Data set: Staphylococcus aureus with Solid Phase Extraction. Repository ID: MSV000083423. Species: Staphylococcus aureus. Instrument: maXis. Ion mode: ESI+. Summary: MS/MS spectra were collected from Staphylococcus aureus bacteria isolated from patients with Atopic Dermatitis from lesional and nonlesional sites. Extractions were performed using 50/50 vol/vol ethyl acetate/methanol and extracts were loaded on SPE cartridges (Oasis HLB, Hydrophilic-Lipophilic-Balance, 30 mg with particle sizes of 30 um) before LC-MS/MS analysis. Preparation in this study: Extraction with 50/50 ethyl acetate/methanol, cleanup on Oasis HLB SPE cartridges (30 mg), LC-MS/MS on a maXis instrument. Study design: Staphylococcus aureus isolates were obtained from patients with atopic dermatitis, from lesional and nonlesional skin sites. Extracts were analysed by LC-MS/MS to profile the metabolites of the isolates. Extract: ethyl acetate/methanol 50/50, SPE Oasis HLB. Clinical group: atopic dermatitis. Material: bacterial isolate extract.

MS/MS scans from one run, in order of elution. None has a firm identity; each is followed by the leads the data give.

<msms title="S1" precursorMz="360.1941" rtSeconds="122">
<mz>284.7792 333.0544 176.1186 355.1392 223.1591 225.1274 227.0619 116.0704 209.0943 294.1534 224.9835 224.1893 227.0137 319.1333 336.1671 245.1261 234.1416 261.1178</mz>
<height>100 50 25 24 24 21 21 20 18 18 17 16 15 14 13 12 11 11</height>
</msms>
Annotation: Tentative composition C19H26N3O4+. A better scan would help confirm this. Much of the strong signal is not assigned to this ion.

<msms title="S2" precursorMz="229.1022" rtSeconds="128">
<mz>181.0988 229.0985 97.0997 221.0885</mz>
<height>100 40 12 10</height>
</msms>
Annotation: Tentative composition C10H17N2O2S+. A better scan would help confirm this.

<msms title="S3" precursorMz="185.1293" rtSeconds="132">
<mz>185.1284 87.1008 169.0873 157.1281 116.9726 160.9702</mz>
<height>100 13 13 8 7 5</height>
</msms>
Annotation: Tentative composition C9H17N2O2+. A better scan would help confirm this.
